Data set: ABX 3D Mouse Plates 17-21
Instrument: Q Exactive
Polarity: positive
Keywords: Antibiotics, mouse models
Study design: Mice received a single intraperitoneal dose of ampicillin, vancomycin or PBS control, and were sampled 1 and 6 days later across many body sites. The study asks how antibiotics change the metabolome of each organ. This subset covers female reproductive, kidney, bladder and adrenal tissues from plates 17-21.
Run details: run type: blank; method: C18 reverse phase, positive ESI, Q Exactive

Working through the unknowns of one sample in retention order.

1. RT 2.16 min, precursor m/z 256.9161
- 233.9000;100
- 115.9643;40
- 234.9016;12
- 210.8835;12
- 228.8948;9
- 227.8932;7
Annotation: Reads as inorganic or metal-containing ion. Confidence 0.80.

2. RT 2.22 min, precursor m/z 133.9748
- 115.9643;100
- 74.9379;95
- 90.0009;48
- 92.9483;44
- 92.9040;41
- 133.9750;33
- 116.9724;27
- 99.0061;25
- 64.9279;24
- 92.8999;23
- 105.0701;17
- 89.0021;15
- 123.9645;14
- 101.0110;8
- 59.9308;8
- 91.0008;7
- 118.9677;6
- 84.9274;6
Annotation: Mass differences fit H2O to 115.9643.

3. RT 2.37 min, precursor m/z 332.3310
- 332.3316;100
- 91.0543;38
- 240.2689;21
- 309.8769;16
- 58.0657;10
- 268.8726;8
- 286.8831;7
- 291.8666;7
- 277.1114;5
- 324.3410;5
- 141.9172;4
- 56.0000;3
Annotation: [M]+ of C23H42N; probably Benzyl-dimethyl-tetradecylammonium, CCCCCCCCCCCCCC[N+](C)(C)Cc1ccccc1 or a near isomer. Likely class: Benzene and substituted derivatives. This scan alone may not settle the call. Confidence 0.90.
Fragment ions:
- 58.0657 C3H8N+
- 91.0543 C7H7+
- 240.2689 C16H34N+
- 332.3316 C23H42N+ (precursor)
Candidates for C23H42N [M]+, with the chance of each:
- Benzyl-dimethyl-tetradecylammonium, CCCCCCCCCCCCCC[N+](C)(C)Cc1ccccc1 0.90
- something else 0.10

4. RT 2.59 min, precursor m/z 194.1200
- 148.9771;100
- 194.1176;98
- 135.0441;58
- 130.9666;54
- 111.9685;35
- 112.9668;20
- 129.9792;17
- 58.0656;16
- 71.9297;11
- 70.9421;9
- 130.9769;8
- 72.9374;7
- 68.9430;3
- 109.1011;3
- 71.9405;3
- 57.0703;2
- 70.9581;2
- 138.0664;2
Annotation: Likely formula C11H15NO2 ([M+H]+, ion C11H16NO2+). Much of the strong signal is not assigned to this ion.

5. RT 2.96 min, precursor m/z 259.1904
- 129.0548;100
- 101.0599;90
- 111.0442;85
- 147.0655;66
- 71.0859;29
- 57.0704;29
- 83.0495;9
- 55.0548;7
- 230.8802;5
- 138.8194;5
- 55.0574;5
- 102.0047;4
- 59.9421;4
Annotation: [M+H]+ of C14H26O4; probably Mono(2-ethylhexyl) adipate, CCCCC(CC)COC(=O)CCCCC(=O)O or a near isomer. Likely class: Fatty Acyls. Confidence 0.83.
Fragment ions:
- 55.0548 C4H7+
- 57.0704 C4H9+
- 71.0859 C5H11+
- 83.0495 C5H7O+
- 101.0599 C5H9O2+
- 111.0442 C6H7O2+
- 129.0548 C6H9O3+
- 147.0655 C6H11O4+
Candidates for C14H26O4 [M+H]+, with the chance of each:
- Mono(2-ethylhexyl) adipate, CCCCC(CC)COC(=O)CCCCC(=O)O 0.24
- Diisobutyl adipate, CC(C)COC(=O)CCCCC(=O)OCC(C)C 0.04
- something else 0.72

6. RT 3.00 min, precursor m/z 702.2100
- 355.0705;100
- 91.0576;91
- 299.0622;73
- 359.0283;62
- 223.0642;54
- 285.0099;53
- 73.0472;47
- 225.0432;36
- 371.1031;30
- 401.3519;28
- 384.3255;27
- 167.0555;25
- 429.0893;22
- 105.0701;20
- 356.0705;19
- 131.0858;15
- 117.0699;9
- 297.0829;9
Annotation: Reads as siloxane background ion. Confidence 0.95.

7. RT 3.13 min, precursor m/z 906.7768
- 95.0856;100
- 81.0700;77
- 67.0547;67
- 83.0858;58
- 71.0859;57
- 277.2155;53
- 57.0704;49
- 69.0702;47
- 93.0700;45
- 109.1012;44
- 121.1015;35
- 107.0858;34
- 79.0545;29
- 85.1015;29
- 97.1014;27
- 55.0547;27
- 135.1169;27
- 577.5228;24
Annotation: Best ion formula, uncertain: C55H104NO8+.
Fragment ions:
- 55.0547 C4H7+
- 57.0704 C4H9+
- 67.0547 C5H7+
- 69.0702 C5H9+
- 71.0859 C5H11+
- 79.0545 C6H7+
- 81.0700 C6H9+
- 83.0858 C6H11+
- 85.1015 C6H13+
- 93.0700 C7H9+
- 95.0856 C7H11+
- 97.1014 C7H13+
- 107.0858 C8H11+
- 109.1012 C8H13+
- 121.1015 C9H13+
- 135.1169 C10H15+
- 277.2155 C18H29O2+

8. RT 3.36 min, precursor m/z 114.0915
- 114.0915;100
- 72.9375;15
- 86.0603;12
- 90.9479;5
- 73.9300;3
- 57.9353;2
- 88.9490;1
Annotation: Likely formula C6H11NO ([M+H]+, ion C6H12NO+).

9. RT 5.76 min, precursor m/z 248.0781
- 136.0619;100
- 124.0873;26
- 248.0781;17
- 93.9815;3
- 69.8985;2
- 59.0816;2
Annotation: Unassigned.

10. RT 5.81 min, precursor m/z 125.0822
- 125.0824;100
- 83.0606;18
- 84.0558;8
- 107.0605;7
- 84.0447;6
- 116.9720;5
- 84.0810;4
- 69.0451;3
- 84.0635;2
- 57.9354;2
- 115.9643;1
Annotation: Best ion formula, uncertain: C5H9N4+. Confidence 0.88.
Fragment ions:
- 69.0451 C3H5N2+
- 83.0606 C4H7N2+
- 84.0558 C3H6N3+
- 125.0824 C5H9N4+ (precursor)

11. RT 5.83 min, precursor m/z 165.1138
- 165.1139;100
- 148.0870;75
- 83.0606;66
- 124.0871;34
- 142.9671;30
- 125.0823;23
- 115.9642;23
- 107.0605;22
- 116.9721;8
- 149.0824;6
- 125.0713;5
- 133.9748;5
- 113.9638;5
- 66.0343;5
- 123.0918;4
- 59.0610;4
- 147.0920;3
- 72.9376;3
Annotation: Best ion formula, uncertain: C8H13N4+. Confidence 0.80.
Fragment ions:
- 59.0610 C2H7N2+
- 66.0343 C4H4N+
- 83.0606 C4H7N2+
- 107.0605 C6H7N2+
- 123.0918 C7H11N2+
- 124.0871 C6H10N3+
- 125.0823 C5H9N4+
- 148.0870 C8H10N3+
- 149.0824 C7H9N4+
- 165.1139 C8H13N4+ (precursor)

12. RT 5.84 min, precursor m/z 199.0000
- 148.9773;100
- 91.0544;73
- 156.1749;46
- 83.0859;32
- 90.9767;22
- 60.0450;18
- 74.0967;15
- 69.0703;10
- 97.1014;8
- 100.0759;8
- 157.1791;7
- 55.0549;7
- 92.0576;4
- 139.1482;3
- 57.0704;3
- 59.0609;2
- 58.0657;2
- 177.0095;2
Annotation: Unknown.

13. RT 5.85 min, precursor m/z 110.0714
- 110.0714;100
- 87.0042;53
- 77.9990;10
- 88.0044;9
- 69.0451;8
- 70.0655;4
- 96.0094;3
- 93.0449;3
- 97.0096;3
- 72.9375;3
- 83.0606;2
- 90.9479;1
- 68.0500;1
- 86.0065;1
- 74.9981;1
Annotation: Likely formula C5H7N3 ([M+H]+, ion C5H8N3+).

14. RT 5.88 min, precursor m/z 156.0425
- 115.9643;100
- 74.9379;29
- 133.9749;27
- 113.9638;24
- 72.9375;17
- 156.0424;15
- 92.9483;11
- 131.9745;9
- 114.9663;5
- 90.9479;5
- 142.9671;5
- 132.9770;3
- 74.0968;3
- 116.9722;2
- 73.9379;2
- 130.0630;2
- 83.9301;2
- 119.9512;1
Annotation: Reads as inorganic or metal-containing ion. Confidence 0.80.

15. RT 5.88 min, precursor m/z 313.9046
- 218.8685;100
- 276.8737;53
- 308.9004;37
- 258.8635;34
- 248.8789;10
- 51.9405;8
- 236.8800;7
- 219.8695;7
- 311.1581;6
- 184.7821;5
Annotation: Reads as inorganic or metal-containing ion. Confidence 0.80.
